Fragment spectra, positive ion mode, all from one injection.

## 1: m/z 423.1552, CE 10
203.0700	4	C12H11O3+
247.0954	3
261.0868	3	C13H13N2O4+ (loss of C10H10O2)
290.1173	2	C19H16NO2+ (loss of C4H7NO4)
292.1178	18	C15H18NO5+ (loss of C8H5NO)
293.1207	2
306.1124	2	C19H16NO3+ (loss of C4H7NO3)
316.0964	2	C20H14NO3+ (loss of C3H9NO3)
334.1073	16	C20H16NO4+ (loss of C3H7NO2)
335.1104	2
399.9322	2
401.0113	5
405.1442	6	C23H21N2O5+ (loss of H2O)
423.1555	100	precursor
Ion formula probably C23H23N2O6+. Confidence 0.56.

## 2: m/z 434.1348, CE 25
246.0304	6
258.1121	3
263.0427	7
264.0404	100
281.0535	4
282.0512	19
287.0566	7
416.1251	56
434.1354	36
Precursor loses H2O to 416.1251.

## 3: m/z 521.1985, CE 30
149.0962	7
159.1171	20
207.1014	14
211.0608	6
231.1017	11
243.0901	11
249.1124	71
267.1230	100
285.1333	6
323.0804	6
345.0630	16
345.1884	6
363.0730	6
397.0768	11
Fragments with one fitting formula: 159.1171 C12H15+, 149.0962 C10H13O+.

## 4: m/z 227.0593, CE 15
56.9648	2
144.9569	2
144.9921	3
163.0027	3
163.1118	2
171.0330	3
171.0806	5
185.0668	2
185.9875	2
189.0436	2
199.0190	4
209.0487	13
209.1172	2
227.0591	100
Precursor loses H2O to 209.0487.

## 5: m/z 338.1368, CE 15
168.1023	2	C9H14NO2+ (loss of C9H7NaO2)
178.2281	1
190.0842	32	C9H13NNaO2+ (loss of C9H8O2)
297.0428	4
315.0547	3
321.3157	1
338.1371	100	precursor
Ion formula probably C18H21NNaO4+. Confidence 0.63.
Possible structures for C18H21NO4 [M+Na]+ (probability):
  Cephalotaxine, COC1=CC23CCCN2CCc2cc4c(cc2C3C1O)OCO4: 0.26
  not listed: 0.74

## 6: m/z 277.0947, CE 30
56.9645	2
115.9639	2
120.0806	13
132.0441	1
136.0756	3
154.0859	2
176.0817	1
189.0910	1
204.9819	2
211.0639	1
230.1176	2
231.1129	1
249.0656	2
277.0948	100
Precursor loses C2H8NO4P to 136.0756. Fragments with one fitting formula: 136.0756 C8H10NO+, 120.0806 C8H10N+. Formula candidates: C10H18N2O5P+ 0.42.

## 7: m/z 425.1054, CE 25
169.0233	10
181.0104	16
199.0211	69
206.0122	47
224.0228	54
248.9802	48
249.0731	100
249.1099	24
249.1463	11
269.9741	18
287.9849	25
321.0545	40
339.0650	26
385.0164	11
Precursor loses C6H8O6 to 249.0731. Formula candidates: C15H25N2O8S2+ 0.22.

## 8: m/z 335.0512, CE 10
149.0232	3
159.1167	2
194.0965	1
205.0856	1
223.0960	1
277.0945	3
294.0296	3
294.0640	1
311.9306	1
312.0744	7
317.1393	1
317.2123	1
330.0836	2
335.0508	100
Fragments with one fitting formula: 149.0232 C8H5O3+.

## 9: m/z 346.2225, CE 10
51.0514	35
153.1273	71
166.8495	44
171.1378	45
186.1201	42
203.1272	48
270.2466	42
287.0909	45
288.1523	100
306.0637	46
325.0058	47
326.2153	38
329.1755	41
Ion formula probably C17H32NO6+. A better scan would help confirm this. Much of the strong signal is not assigned to this ion.

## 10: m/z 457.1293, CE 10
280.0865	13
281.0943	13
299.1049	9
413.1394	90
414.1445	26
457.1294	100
Precursor loses CO2 to 413.1394.

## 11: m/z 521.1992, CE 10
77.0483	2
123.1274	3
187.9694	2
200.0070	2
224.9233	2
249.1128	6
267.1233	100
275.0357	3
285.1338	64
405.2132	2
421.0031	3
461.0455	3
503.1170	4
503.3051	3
Formula candidates: C21H33N2O13+ 0.13.

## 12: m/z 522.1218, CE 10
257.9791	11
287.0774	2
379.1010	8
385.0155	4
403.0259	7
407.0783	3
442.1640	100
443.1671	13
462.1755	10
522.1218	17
Precursor loses SO3 to 442.1640. Formula candidates: C19H28N3O10S2+ 0.38.

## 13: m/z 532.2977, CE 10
103.0391	5	C4H7O3+
153.9106	4
176.9611	4
195.2182	4
277.2285	4
323.1708	7	C14H27O8+
351.2002	5
411.2233	13	C18H35O10+ (loss of C4H11NO3)
439.2553	8	C20H39O10+ (loss of C2H7NO3)
469.2655	25	C21H41O11+ (loss of CH5NO2)
472.1447	5
486.3725	4
515.2693	8	C22H43O13+ (loss of NH3)
532.2966	100	precursor
Likely formula C22H42O13 ([M+NH4]+, ion C22H46NO13+). A better scan would help confirm this. Confidence 0.91.
Possible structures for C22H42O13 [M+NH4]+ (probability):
  COC(=O)CCOCCOCCOCCOCCOCCOCCOCCOCCOCC(=O)O: 0.19
  O=CCOCCOCCOCCOCCOCCOCCOCCOCCOCCOCC(=O)O: 0.16
  COC(=O)COCCOCCOCCOCCOCCOCCOCCOCCOCC(=O)OC: 0.06
  CC(=O)OCCOCCOCCOCCOCCOCCOCCOCCOCCOCC(=O)O: 0.05
  not listed: 0.54

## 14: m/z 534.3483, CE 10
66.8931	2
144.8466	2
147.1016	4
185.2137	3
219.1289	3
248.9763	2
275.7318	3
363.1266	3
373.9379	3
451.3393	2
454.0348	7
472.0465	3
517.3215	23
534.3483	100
Precursor loses NH3 to 517.3215. Fragments with one fitting formula: 147.1016 C7H15O3+.

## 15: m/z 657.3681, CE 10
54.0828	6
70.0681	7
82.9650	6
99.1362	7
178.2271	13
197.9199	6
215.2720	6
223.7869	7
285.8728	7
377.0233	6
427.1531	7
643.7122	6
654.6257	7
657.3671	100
Ion formula probably C28H58NaO15+. Another ion of the same compound would help confirm this.

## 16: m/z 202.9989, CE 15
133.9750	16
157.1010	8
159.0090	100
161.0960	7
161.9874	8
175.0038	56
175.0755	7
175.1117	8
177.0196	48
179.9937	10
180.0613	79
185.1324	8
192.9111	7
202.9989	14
Likely metal adduct ion. Confidence 0.57.

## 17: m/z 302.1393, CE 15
131.0493	8	C9H7O+ (loss of C8H13NO3)
136.0759	7	C8H10NO+ (loss of C9H10O3)
154.0865	71	C8H12NO2+ (loss of C9H8O2)
159.9517	11
172.0969	4	C8H14NO3+ (loss of C9H6O)
241.0874	2
261.0794	2
279.0344	3
279.0529	3
279.0909	9
284.1293	2
285.1801	2
297.1012	3
302.1378	100	precursor
Likely formula C17H19NO4 ([M+H]+, ion C17H20NO4+). Confidence 0.83.
Possible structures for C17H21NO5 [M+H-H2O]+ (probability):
  Scopolamine-N-oxide, C[N+]1([O-])C2CC(OC(=O)C(CO)c3ccccc3)CC1C1OC12: 0.13
  not listed: 0.87

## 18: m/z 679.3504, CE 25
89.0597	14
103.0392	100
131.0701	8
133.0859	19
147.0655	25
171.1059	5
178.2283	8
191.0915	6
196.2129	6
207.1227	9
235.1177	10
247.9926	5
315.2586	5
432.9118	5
Fragments with one fitting formula: 147.0655 C6H11O4+, 133.0859 C6H13O3+, 131.0701 C6H11O3+, 103.0392 C4H7O3+, 89.0597 C4H9O2+.

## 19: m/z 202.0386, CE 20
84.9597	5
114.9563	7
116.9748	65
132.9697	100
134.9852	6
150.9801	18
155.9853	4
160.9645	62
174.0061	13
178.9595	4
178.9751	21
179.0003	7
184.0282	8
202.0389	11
Likely inorganic or metal-containing ion. Confidence 0.80.

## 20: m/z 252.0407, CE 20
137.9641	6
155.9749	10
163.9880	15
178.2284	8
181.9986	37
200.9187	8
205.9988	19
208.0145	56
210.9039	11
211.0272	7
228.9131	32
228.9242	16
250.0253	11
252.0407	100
Precursor loses C2H6O to 205.9988.

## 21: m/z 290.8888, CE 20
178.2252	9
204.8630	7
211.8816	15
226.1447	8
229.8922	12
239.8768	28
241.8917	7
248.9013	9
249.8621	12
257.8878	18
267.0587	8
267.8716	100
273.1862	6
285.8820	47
Likely inorganic or metal-containing ion. Confidence 0.80.

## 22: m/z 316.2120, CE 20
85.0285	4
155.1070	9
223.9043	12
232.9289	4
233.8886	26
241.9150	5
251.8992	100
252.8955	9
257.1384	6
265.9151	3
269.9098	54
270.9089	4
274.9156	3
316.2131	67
Ion formula probably C16H30NO5+. Much of the strong signal is not assigned to this ion.

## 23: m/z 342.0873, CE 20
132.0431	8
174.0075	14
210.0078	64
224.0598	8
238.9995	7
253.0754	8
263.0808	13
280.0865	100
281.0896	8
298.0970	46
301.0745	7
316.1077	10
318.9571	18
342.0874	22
Likely metal adduct ion. Confidence 0.62.

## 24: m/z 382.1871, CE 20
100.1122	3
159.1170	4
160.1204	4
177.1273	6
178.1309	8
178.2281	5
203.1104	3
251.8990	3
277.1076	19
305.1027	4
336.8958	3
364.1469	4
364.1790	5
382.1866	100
Fragments with one fitting formula: 159.1170 C12H15+, 100.1122 C6H14N+.

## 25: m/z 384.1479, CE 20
178.2139	3
259.1332	2
263.1279	100	C15H19O4+ (loss of C3H7NO2S)
304.1548	3
384.1468	3	precursor
Ion formula probably C18H26NO6S+. Confidence 0.66.

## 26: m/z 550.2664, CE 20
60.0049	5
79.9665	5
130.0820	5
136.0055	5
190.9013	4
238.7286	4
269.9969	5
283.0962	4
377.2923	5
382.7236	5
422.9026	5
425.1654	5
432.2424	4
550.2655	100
Ion formula probably C28H40NO10+. A better scan would help confirm this.

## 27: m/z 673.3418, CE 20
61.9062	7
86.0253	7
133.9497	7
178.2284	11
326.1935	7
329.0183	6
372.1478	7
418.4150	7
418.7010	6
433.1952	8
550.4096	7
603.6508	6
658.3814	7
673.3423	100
Ion formula probably C28H58KO15+. Another ion of the same compound would help confirm this.

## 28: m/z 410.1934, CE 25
86.0966	3
132.1022	4	C6H14NO2+
136.0762	21	C8H10NO+
205.0974	3
233.0929	3
234.0764	3
234.1129	4
251.1033	100	C12H15N2O4+ (loss of C7H13NO3)
278.0712	3
279.0980	7	C13H15N2O5+ (loss of C6H13NO2)
295.1664	3
363.9254	3
369.0498	3
395.4745	2
[M+H]+ of C19H27N3O7; a weak lead is Asp-Tyr-Ile, CCC(C)C(NC(=O)C(Cc1ccc(O)cc1)NC(=O)C(N)CC(=O)O)C(=O)O or something close to it. Confidence 0.52.
Possible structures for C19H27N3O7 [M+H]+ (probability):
  Asp-Tyr-Leu, CC(C)CC(NC(=O)C(Cc1ccc(O)cc1)NC(=O)C(N)CC(=O)O)C(=O)O: 0.27
  Asp-Tyr-Ile, CCC(C)C(NC(=O)C(Cc1ccc(O)cc1)NC(=O)C(N)CC(=O)O)C(=O)O: 0.17
  not listed: 0.56

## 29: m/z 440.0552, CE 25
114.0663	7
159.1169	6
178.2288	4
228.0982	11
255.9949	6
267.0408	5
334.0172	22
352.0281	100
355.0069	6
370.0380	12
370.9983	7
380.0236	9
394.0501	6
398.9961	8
Formula candidates: C20H14N3O7S+ 0.77. If right, neutral C20H13N3O7S, [M+H]+. Under C20H14N3O7S+: peaks explained: 394.0501 C19H12N3O5S+, 380.0236 C19H10NO6S+, 370.0380 C18H12NO6S+, 352.0281 C18H10NO5S+.

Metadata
Study organism: Homo sapiens
Data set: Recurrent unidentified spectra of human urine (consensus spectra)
